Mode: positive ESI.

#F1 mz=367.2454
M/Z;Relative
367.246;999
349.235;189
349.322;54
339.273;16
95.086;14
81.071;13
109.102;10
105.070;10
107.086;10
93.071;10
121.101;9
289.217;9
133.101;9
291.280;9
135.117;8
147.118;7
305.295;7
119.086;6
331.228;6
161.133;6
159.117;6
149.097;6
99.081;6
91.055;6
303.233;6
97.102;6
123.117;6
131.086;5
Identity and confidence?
[M+Na]+ of C19H36O5; probably bempedoic acid, CC(C)(CCCCCC(O)CCCCCC(C)(C)C(=O)O)C(=O)O or a near isomer. (p = 0.71). tR 9.0 min.
Fragment ions: 81.071 C6H9+ | 93.071 C7H9+ | 95.086 C7H11+ | 105.070 C8H9+ | 107.086 C8H11+ | 109.102 C8H13+ | 121.101 C9H13+ | 133.101 C10H13+ | 135.117 C10H15+ | 289.217 C19H29O2+ (H7NaO3 lost) | 349.235 C19H34NaO4+ (H2O lost) | 367.246 C19H36NaO5+ (precursor)
Ranked candidates for C19H36O5 [M+Na]+: bempedoic acid, CC(C)(CCCCCC(O)CCCCCC(C)(C)C(=O)O)C(=O)O 0.71 | 10-hydroxynonadecanedioic acid, O=C(O)CCCCCCCCC(O)CCCCCCCCC(=O)O 0.05 | something else 0.24

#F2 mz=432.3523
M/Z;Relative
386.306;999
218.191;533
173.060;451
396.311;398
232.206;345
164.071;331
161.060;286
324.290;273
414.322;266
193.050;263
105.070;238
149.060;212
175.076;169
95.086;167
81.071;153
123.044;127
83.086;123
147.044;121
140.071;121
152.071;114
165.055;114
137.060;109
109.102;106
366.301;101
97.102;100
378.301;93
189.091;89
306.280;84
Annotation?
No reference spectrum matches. No formula scored well. Fragments with one fitting formula: 152.071 C8H10NO2+, 140.071 C7H10NO2+, 123.044 C7H7O2+, 109.102 C8H13+, 105.070 C8H9+, 97.102 C7H13+, 95.086 C7H11+, 83.086 C6H11+, 81.071 C6H9+. tR 9.1 min.

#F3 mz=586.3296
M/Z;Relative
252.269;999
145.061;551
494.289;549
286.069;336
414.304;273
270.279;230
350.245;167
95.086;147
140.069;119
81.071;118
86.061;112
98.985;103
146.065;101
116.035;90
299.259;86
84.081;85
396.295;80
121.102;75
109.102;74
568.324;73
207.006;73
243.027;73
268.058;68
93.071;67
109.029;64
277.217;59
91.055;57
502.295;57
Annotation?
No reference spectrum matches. No formula scored well. Fragments with one fitting formula: 145.061 C5H9N2O3+, 121.102 C9H13+, 116.035 C4H6NO3+, 109.102 C8H13+, 109.029 C6H5O2+, 95.086 C7H11+, 93.071 C7H9+, 91.055 C7H7+, 86.061 C4H8NO+, 84.081 C5H10N+, 81.071 C6H9+. tR 8.9 min.

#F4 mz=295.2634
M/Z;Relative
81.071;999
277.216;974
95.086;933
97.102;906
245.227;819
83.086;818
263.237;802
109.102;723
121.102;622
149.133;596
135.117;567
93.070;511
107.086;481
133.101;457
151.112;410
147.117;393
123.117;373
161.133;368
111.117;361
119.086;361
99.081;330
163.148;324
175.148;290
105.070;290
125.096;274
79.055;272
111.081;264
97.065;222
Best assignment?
Tentatively the lipid FA 18:1;O methyl ester (C19H36O3, [M+H-H2O]+). (p = 0.64). tR 9.0 min.
Fragment ions: 79.055 C6H7+ | 81.071 C6H9+ | 83.086 C6H11+ | 93.070 C7H9+ | 95.086 C7H11+ | 97.065 C6H9O+ | 97.102 C7H13+ | 99.081 C6H11O+ | 105.070 C8H9+ | 107.086 C8H11+ | 109.102 C8H13+ | 111.081 C7H11O+ | 111.117 C8H15+ | 119.086 C9H11+ | 121.102 C9H13+ | 123.117 C9H15+ | 125.096 C8H13O+ | 133.101 C10H13+ | 135.117 C10H15+ | 147.117 C11H15+ | 149.133 C11H17+ | 151.112 C10H15O+ | 161.133 C12H17+ | 163.148 C12H19+ | 245.227 C18H29+ (CH6O2 lost) | 263.237 C18H31O+ (CH4O lost)

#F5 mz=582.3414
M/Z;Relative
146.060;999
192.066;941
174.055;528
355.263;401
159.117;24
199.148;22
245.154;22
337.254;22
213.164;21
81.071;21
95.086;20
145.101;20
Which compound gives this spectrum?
Ion C34H48NO7+, likely [M+H]+ of C34H47NO7; structure open. A better scan would help confirm this. (p = 0.89). tR 9.0 min.
Fragment ions: 146.060 C9H8NO+ | 174.055 C10H8NO2+ | 192.066 C10H10NO3+ | 355.263 C24H35O2+
Ranked candidates for C34H47NO7 [M+H]+: CC(CCC(=O)O)C1CCC2C3C(O)CC4CC(OC(=O)CC5C(=O)Nc6ccccc65)CCC4(C)C3CC(O)C12C (in silico) 0.13 | something else 0.87

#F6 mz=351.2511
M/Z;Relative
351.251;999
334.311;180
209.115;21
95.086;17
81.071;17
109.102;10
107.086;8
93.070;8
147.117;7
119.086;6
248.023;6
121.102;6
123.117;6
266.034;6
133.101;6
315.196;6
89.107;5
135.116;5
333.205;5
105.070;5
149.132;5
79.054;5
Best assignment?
The ion is C19H36NaO4+. This ion alone may not settle the call. tR 8.9 min.

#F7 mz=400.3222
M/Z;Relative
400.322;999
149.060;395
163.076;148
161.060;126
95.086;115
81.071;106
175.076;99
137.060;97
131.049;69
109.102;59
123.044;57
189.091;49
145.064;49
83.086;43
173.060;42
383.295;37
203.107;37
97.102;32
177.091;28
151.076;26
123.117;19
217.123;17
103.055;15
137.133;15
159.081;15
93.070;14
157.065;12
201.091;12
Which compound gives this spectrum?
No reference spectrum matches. Formula candidates: C26H42NO2+ (100% of fragment height). If right, neutral C26H41NO2, [M+H]+. Assuming C26H42NO2+: fragment formulas: 383.295 C26H39O2+, 217.123 C14H17O2+, 203.107 C13H15O2+, 189.091 C12H13O2+, 177.091 C11H13O2+, 175.076 C11H11O2+, 173.060 C11H9O2+, 163.076 C10H11O2+, 161.060 C10H9O2+, 151.076 C9H11O2+, 149.060 C9H9O2+, 145.064 C10H9O+, 137.060 C8H9O2+, 131.049 C9H7O+, 123.117 C9H15+, 123.044 C7H7O2+, 109.102 C8H13+, 97.102 C7H13+, 95.086 C7H11+, 83.086 C6H11+, 81.071 C6H9+. tR 9.1 min.

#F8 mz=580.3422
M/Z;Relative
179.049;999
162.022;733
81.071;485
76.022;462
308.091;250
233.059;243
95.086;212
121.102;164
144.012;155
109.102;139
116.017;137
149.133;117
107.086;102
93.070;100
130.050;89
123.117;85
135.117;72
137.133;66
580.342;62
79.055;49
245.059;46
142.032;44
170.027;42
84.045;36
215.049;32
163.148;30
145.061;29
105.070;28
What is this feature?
Best ion formula, uncertain: C30H50N3O6S+. Likely class: Carboxylic acids and derivatives. (p = 0.89). tR 9.1 min.
Fragment ions: 76.022 C2H6NS+ | 79.055 C6H7+ | 81.071 C6H9+ | 93.070 C7H9+ | 95.086 C7H11+ | 107.086 C8H11+ | 109.102 C8H13+ | 116.017 C4H6NOS+ | 121.102 C9H13+ | 123.117 C9H15+ | 130.050 C5H8NO3+ | 135.117 C10H15+ | 137.133 C10H17+ | 142.032 C6H8NOS+ | 144.012 C5H6NO2S+ | 149.133 C11H17+ | 162.022 C5H8NO3S+ | 170.027 C7H8NO2S+ | 233.059 C8H13N2O4S+ | 245.059 C9H13N2O4S+ | 580.342 C30H50N3O6S+ (precursor)

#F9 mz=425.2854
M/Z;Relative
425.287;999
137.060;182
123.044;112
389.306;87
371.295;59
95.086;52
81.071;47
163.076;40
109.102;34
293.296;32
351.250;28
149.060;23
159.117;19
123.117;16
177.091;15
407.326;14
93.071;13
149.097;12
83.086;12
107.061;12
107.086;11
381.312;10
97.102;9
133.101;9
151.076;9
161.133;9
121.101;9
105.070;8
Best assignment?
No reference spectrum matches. No formula scored well. Fragments with one fitting formula: 159.117 C12H15+, 149.097 C10H13O+, 133.101 C10H13+, 123.117 C9H15+, 123.044 C7H7O2+, 109.102 C8H13+, 107.086 C8H11+, 107.061 C6H7N2+, 97.102 C7H13+, 95.086 C7H11+, 93.071 C7H9+, 83.086 C6H11+, 81.071 C6H9+. tR 8.9 min.

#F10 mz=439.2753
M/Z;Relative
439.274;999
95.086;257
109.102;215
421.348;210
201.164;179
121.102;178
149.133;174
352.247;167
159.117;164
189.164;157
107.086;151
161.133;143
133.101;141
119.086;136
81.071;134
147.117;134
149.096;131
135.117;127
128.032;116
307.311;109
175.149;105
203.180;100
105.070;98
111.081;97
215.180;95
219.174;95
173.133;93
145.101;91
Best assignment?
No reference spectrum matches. No formula scored well. Fragments with one fitting formula: 173.133 C13H17+, 161.133 C12H17+, 159.117 C12H15+, 149.133 C11H17+, 149.096 C10H13O+, 147.117 C11H15+, 145.101 C11H13+, 135.117 C10H15+, 133.101 C10H13+, 121.102 C9H13+, 119.086 C9H11+, 111.081 C7H11O+, 109.102 C8H13+, 107.086 C8H11+, 105.070 C8H9+, 95.086 C7H11+, 81.071 C6H9+. tR 9.1 min.

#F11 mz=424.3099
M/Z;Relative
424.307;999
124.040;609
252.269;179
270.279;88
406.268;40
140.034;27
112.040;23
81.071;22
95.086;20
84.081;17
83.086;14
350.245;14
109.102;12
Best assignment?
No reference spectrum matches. Formula candidates: C21H46NO5S+ (87% of fragment height). Fragments with one fitting formula: 124.040 C6H6NO2+. tR 9.1 min.

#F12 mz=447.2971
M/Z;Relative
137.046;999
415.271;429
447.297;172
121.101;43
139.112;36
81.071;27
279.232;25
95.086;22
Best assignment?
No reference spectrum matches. Formula candidates: C24H39N4O4+ (100% of fragment height). Losses from the precursor: CH4O to 415.271. Fragments with one fitting formula: 137.046 C5H5N4O+. tR 8.9 min.

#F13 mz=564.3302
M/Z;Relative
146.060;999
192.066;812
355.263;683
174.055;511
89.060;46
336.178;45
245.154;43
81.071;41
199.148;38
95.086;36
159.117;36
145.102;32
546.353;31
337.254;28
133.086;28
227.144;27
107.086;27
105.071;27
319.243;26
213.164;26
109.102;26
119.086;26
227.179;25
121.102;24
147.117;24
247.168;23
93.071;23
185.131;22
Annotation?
Ion C34H46NO6+, likely [M+H]+ of C34H45NO6; structure open. A better scan would help confirm this. (p = 0.76). tR 9.0 min.
Fragment ions: 81.071 C6H9+ | 146.060 C9H8NO+ | 174.055 C10H8NO2+ | 192.066 C10H10NO3+ | 245.154 C16H21O2+ | 355.263 C24H35O2+
Ranked candidates for C34H45NO6 [M+H]+: CC(CCC(=O)O)C1CCC2C3C(=O)CC4CC(OC(=O)CC5C(=O)Nc6ccccc65)CCC4(C)C3CCC12C (in silico) 0.10 | CC(CCC(=O)O)C1CCC2C3CCC4CC(OC(=O)CC5C(=O)Nc6ccccc65)CCC4(C)C3CC(=O)C12C (in silico) 0.03 | something else 0.87

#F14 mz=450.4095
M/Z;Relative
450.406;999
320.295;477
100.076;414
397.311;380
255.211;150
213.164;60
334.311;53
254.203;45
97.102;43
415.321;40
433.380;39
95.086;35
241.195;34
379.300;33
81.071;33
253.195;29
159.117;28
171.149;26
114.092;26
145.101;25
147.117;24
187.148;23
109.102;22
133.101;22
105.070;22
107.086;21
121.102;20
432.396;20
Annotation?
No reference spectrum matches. No formula scored well. Fragments with one fitting formula: 171.149 C9H19N2O+, 159.117 C12H15+, 147.117 C11H15+, 145.101 C11H13+, 114.092 C6H12NO+, 100.076 C5H10NO+, 97.102 C7H13+, 95.086 C7H11+, 81.071 C6H9+. tR 8.8 min.

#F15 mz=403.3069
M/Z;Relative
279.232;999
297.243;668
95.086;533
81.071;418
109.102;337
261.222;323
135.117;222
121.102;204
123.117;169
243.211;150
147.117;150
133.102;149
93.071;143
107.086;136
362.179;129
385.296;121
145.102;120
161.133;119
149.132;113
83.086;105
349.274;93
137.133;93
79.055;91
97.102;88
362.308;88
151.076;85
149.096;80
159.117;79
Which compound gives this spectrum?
Ion C22H43O6+, likely [M+H]+ of C22H42O6; structure open. (p = 0.80). tR 8.9 min.
Fragment ions: 79.055 C6H7+ | 81.071 C6H9+ | 83.086 C6H11+ | 93.071 C7H9+ | 95.086 C7H11+ | 97.102 C7H13+ | 107.086 C8H11+ | 109.102 C8H13+ | 121.102 C9H13+ | 123.117 C9H15+ | 133.102 C10H13+ | 135.117 C10H15+ | 137.133 C10H17+ | 145.102 C11H13+ | 147.117 C11H15+ | 149.096 C10H13O+ | 149.132 C11H17+ | 151.076 C9H11O2+ | 159.117 C12H15+ | 161.133 C12H17+ | 297.243 C18H33O3+ | 349.274 C22H37O3+ (3 H2O lost) | 385.296 C22H41O5+ (H2O lost)

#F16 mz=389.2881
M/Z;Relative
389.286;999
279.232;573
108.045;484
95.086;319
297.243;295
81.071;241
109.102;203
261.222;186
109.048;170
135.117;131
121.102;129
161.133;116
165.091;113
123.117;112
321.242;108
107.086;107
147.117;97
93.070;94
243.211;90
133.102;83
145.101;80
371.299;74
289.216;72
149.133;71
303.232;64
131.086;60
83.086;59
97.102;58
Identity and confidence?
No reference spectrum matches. No formula scored well. Fragments with one fitting formula: 161.133 C12H17+, 149.133 C11H17+, 147.117 C11H15+, 145.101 C11H13+, 135.117 C10H15+, 133.102 C10H13+, 131.086 C10H11+, 123.117 C9H15+, 121.102 C9H13+, 109.102 C8H13+, 108.045 C6H6NO+, 107.086 C8H11+, 97.102 C7H13+, 95.086 C7H11+, 93.070 C7H9+, 83.086 C6H11+, 81.071 C6H9+. tR 9.0 min.

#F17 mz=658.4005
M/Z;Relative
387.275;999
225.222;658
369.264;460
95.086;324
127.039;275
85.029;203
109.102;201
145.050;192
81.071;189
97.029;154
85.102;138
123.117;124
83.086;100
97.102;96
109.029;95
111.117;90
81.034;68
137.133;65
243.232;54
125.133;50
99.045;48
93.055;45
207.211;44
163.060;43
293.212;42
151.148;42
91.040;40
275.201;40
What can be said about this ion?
Best ion formula, uncertain: C30H60NO14+. (p = 0.56). tR 9.0 min.
Fragment ions: 81.034 C5H5O+ | 81.071 C6H9+ | 83.086 C6H11+ | 85.029 C4H5O2+ | 85.102 C6H13+ | 91.040 C3H7O3+ | 93.055 C3H9O3+ | 95.086 C7H11+ | 97.029 C5H5O2+ | 97.102 C7H13+ | 99.045 C5H7O2+ | 109.029 C6H5O2+ | 109.102 C8H13+ | 111.117 C8H15+ | 123.117 C9H15+ | 125.133 C9H17+ | 127.039 C6H7O3+ | 137.133 C10H17+ | 145.050 C6H9O4+ | 151.148 C11H19+ | 163.060 C6H11O5+ | 207.211 C15H27+ | 225.222 C15H29O+ | 243.232 C15H31O2+ | 275.201 C18H27O2+ | 293.212 C18H29O3+ | 387.275 C21H39O6+

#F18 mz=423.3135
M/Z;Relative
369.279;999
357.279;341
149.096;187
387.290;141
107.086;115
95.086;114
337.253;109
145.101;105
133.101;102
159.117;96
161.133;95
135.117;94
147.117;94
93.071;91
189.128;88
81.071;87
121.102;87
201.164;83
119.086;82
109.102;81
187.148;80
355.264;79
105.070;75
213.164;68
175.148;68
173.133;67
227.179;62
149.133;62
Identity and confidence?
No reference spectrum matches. No formula scored well. Fragments with one fitting formula: 173.133 C13H17+, 161.133 C12H17+, 159.117 C12H15+, 149.133 C11H17+, 149.096 C10H13O+, 147.117 C11H15+, 145.101 C11H13+, 135.117 C10H15+, 133.101 C10H13+, 121.102 C9H13+, 119.086 C9H11+, 109.102 C8H13+, 107.086 C8H11+, 105.070 C8H9+, 95.086 C7H11+, 93.071 C7H9+, 81.071 C6H9+. tR 8.9 min.

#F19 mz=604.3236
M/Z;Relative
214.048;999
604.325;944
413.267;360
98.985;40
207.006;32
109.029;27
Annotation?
Ion C34H47NNaO7+, likely [M+Na]+ of C34H47NO7; structure open. (p = 0.83). tR 8.9 min.
Fragment ions: 214.048 C10H9NNaO3+ | 413.267 C24H38NaO4+ | 604.325 C34H47NNaO7+ (precursor)
Ranked candidates for C34H47NO7 [M+Na]+: CC(CCC(=O)O)C1CCC2C3C(O)CC4CC(OC(=O)CC5C(=O)Nc6ccccc65)CCC4(C)C3CC(O)C12C (in silico) 0.20 | something else 0.80

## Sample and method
Sample origin: Mus musculus
Acquired on: Q Exactive
Study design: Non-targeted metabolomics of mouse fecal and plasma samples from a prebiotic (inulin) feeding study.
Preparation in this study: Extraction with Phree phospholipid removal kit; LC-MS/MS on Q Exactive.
Extract: Phree phospholipid removal kit
Treatment: inulin prebiotic
Material: feces
Dataset: Plasma and Fecal Samples
Keywords: metabolomics, plasma
